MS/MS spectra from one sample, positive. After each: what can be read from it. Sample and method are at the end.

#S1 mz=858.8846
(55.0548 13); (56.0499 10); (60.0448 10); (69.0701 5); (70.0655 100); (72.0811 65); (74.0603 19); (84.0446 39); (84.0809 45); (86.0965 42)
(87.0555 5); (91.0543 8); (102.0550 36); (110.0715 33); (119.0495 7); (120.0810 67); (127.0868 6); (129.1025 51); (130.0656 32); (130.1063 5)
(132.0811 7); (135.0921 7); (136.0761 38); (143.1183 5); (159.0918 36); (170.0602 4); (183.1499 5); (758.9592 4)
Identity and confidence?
Fragments with one fitting formula: 159.0918 C10H11N2+, 143.1183 C7H15N2O+, 136.0761 C8H10NO+, 135.0921 C8H11N2+, 132.0811 C9H10N+, 130.0656 C9H8N+, 129.1025 C6H13N2O+, 127.0868 C6H11N2O+, 120.0810 C8H10N+, 110.0715 C5H8N3+, 102.0550 C4H8NO2+, 91.0543 C7H7+, 86.0965 C5H12N+, 84.0809 C5H10N+, 84.0446 C4H6NO+, 74.0603 C3H8NO+, 72.0811 C4H10N+, 70.0655 C4H8N+, 60.0448 C2H6NO+, 56.0499 C3H6N+, 55.0548 C4H7+. Often a marker: 159.0918 (tryptophan immonium), 136.0761 (tyrosine immonium), 130.0656 (indole methylene); isomers are possible. Elutes at 223 s.

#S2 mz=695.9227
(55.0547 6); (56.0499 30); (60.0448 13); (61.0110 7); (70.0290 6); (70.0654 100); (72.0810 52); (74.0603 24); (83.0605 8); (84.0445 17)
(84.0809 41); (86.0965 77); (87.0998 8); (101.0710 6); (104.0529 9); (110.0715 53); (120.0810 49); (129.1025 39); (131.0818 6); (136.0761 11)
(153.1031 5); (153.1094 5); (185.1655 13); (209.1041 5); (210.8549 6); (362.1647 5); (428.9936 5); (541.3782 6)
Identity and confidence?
Fragments with one fitting formula: 136.0761 C8H10NO+, 131.0818 C5H11N2O2+, 129.1025 C6H13N2O+, 120.0810 C8H10N+, 110.0715 C5H8N3+, 101.0710 C4H9N2O+, 86.0965 C5H12N+, 84.0809 C5H10N+, 84.0445 C4H6NO+, 83.0605 C4H7N2+, 74.0603 C3H8NO+, 72.0810 C4H10N+, 70.0654 C4H8N+, 70.0290 C3H4NO+, 60.0448 C2H6NO+, 56.0499 C3H6N+, 55.0547 C4H7+. Often a marker: 120.0810 (phenylalanine immonium), 110.0715 (histidine immonium), 86.0965 (leucine or isoleucine immonium); isomers are possible. Elutes at 230 s.

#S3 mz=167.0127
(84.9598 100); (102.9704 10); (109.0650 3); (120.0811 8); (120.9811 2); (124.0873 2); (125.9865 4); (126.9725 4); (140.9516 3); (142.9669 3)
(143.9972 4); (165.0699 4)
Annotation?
Likely calcium adduct ion: CaC5H7N2O2+. Elutes at 231 s.

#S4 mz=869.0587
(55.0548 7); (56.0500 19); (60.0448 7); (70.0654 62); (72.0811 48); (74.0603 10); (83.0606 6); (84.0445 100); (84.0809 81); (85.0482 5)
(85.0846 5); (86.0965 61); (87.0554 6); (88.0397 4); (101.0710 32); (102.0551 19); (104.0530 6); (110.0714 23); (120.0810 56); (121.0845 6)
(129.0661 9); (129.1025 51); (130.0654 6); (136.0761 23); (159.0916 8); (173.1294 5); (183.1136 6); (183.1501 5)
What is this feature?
Fragments with one fitting formula: 159.0916 C10H11N2+, 136.0761 C8H10NO+, 130.0654 C9H8N+, 129.1025 C6H13N2O+, 129.0661 C5H9N2O2+, 120.0810 C8H10N+, 110.0714 C5H8N3+, 102.0551 C4H8NO2+, 101.0710 C4H9N2O+, 87.0554 C3H7N2O+, 86.0965 C5H12N+, 84.0809 C5H10N+, 84.0445 C4H6NO+, 83.0606 C4H7N2+, 74.0603 C3H8NO+, 72.0811 C4H10N+, 70.0654 C4H8N+, 60.0448 C2H6NO+, 56.0500 C3H6N+, 55.0548 C4H7+. Often a marker: 136.0761 (tyrosine immonium), 120.0810 (phenylalanine immonium), 110.0714 (histidine immonium); isomers are possible. Elutes at 251 s.

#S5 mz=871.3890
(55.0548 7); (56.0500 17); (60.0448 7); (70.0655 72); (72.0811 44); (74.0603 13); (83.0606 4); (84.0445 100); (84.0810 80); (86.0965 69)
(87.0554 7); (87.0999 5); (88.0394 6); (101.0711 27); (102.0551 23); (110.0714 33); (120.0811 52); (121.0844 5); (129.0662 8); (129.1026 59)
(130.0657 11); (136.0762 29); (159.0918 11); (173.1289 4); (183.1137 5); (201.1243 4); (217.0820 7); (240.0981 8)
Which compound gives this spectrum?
Fragments with one fitting formula: 159.0918 C10H11N2+, 136.0762 C8H10NO+, 130.0657 C9H8N+, 129.1026 C6H13N2O+, 129.0662 C5H9N2O2+, 120.0811 C8H10N+, 110.0714 C5H8N3+, 102.0551 C4H8NO2+, 101.0711 C4H9N2O+, 88.0394 C3H6NO2+, 87.0554 C3H7N2O+, 86.0965 C5H12N+, 84.0810 C5H10N+, 84.0445 C4H6NO+, 74.0603 C3H8NO+, 72.0811 C4H10N+, 70.0655 C4H8N+, 60.0448 C2H6NO+, 56.0500 C3H6N+. Often a marker: 136.0762 (tyrosine immonium), 120.0811 (phenylalanine immonium), 110.0714 (histidine immonium); isomers are possible. Elutes at 252 s.

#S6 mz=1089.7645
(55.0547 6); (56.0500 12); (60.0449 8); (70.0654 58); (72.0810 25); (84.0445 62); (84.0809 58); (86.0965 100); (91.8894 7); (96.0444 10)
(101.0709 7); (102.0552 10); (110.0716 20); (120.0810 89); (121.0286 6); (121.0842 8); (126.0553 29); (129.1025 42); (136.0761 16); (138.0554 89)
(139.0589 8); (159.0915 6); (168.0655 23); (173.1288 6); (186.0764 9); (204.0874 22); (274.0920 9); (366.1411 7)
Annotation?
Fragments with one fitting formula: 173.1288 C8H17N2O2+, 168.0655 C8H10NO3+, 159.0915 C10H11N2+, 138.0554 C7H8NO2+, 136.0761 C8H10NO+, 129.1025 C6H13N2O+, 126.0553 C6H8NO2+, 120.0810 C8H10N+, 110.0716 C5H8N3+, 102.0552 C4H8NO2+, 101.0709 C4H9N2O+, 96.0444 C5H6NO+, 86.0965 C5H12N+, 84.0809 C5H10N+, 84.0445 C4H6NO+, 72.0810 C4H10N+, 70.0654 C4H8N+, 60.0449 C2H6NO+, 56.0500 C3H6N+, 55.0547 C4H7+. Often a marker: 136.0761 (tyrosine immonium), 120.0810 (phenylalanine immonium), 110.0716 (histidine immonium); isomers are possible. Elutes at 257 s.

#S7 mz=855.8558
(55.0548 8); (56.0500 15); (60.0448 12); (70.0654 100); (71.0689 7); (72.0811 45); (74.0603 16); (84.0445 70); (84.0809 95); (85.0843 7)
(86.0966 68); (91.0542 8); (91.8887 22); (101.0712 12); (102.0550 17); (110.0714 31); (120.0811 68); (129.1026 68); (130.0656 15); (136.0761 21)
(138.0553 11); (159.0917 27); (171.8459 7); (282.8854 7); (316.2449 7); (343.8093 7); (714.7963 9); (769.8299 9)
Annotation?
Fragments with one fitting formula: 159.0917 C10H11N2+, 138.0553 C7H8NO2+, 136.0761 C8H10NO+, 130.0656 C9H8N+, 129.1026 C6H13N2O+, 120.0811 C8H10N+, 110.0714 C5H8N3+, 102.0550 C4H8NO2+, 101.0712 C4H9N2O+, 91.0542 C7H7+, 86.0966 C5H12N+, 84.0809 C5H10N+, 84.0445 C4H6NO+, 74.0603 C3H8NO+, 72.0811 C4H10N+, 70.0654 C4H8N+, 60.0448 C2H6NO+, 56.0500 C3H6N+, 55.0548 C4H7+. Often a marker: 159.0917 (tryptophan immonium), 136.0761 (tyrosine immonium), 130.0656 (indole methylene); isomers are possible. Elutes at 261 s.

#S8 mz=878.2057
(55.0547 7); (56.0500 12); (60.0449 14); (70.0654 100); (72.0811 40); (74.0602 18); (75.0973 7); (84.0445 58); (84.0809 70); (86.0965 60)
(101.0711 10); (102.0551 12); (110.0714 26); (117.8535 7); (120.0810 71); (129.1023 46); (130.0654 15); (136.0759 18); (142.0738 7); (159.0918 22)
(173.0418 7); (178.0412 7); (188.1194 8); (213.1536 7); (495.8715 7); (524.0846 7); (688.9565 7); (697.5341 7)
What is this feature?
Fragments with one fitting formula: 159.0918 C10H11N2+, 136.0759 C8H10NO+, 130.0654 C9H8N+, 129.1023 C6H13N2O+, 120.0810 C8H10N+, 110.0714 C5H8N3+, 102.0551 C4H8NO2+, 101.0711 C4H9N2O+, 86.0965 C5H12N+, 84.0809 C5H10N+, 84.0445 C4H6NO+, 74.0602 C3H8NO+, 72.0811 C4H10N+, 70.0654 C4H8N+, 60.0449 C2H6NO+, 56.0500 C3H6N+, 55.0547 C4H7+. Often a marker: 159.0918 (tryptophan immonium), 136.0759 (tyrosine immonium), 130.0654 (indole methylene); isomers are possible. Elutes at 270 s.

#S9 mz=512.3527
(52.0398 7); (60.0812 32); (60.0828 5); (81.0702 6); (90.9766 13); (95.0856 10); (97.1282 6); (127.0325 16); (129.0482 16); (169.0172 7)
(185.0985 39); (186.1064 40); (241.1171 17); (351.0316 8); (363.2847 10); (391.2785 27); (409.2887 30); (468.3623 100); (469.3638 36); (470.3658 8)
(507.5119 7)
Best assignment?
Likely formula C27H50N3O4S ([M]+, ion C27H50N3O4S+). Elutes at 309 s.
Fragment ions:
- 60.0812 C3H10N+
- 81.0702 C6H9+
- 95.0856 C7H11+
- 127.0325 C5H7N2S+
- 129.0482 C5H9N2S+
- 186.1064 C8H16N3S+
- 391.2785 C23H39N2OS+ (C4H11NO3 lost)
- 409.2887 C23H41N2O2S+ (C4H9NO2 lost)
- 468.3623 C26H50N3O2S+ (CO2 lost)
Structure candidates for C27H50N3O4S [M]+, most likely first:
- CCCCCCCCCCCCCCCCC(Sc1ncc(CC(C(=O)O)[N+](C)(C)C)[nH]1)C(=O)O (in silico) 0.17
- something else 0.83

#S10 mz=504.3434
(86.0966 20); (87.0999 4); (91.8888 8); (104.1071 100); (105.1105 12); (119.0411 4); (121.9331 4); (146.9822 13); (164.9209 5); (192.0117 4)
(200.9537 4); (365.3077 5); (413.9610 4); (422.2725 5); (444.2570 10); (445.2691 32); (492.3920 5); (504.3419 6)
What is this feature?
A weak lead: LPC O-16:0, C24H52NO6P, [M+Na]+. Elutes at 322 s.
Fragment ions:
- 86.0966 C5H12N+
- 104.1071 C5H14NO+
- 146.9822 C2H5NaO4P+
- 445.2691 C21H43NaO6P+ (C3H9N lost)
- 504.3419 C24H52NNaO6P+ (precursor)

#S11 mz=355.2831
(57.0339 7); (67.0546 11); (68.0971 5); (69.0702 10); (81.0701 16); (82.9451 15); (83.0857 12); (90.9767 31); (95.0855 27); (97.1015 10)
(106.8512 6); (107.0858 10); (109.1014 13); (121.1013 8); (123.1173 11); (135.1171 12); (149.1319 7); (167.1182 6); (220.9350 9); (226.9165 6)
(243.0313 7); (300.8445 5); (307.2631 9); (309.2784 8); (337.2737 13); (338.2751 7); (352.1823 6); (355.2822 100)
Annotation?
Likely formula C19H40O4 ([M+Na]+, ion C19H40NaO4+). This ion alone may not settle the call. Elutes at 353 s.
Fragment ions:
- 57.0339 C3H5O+
- 67.0546 C5H7+
- 69.0702 C5H9+
- 81.0701 C6H9+
- 83.0857 C6H11+
- 95.0855 C7H11+
- 97.1015 C7H13+
- 107.0858 C8H11+
- 109.1014 C8H13+
- 121.1013 C9H13+
- 123.1173 C9H15+
- 135.1171 C10H15+
- 149.1319 C11H17+
- 355.2822 C19H40NaO4+ (precursor)

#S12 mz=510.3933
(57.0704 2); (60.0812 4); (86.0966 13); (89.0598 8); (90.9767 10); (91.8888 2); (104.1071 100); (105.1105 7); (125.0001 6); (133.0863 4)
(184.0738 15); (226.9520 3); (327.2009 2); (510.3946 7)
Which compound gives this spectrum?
Likely formula C26H56NO6P ([M+H]+, ion C26H57NO6P+). Class: Glycerophospholipids. Elutes at 354 s.
Fragment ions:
- 86.0966 C5H12N+
- 104.1071 C5H14NO+
- 125.0001 C2H6O4P+
- 184.0738 C5H15NO4P+
- 510.3946 C26H57NO6P+ (precursor)

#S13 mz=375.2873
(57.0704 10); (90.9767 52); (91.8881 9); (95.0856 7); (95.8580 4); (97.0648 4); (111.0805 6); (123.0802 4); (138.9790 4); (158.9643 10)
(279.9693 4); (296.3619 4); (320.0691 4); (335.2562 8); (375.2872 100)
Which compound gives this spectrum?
Ion formula C22H40NaO3+; adduct and structure open. This ion alone may not settle the call. Elutes at 405 s.

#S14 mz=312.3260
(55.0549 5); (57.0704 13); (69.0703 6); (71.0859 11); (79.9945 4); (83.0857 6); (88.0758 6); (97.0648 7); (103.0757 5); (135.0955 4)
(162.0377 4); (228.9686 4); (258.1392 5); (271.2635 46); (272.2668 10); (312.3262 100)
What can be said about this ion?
Ion formula C20H42NO+; adduct and structure open. This scan alone may not settle the call. Elutes at 454 s.

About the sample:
Organism: Homo sapiens
Mass spectrometer: Q Exactive
Study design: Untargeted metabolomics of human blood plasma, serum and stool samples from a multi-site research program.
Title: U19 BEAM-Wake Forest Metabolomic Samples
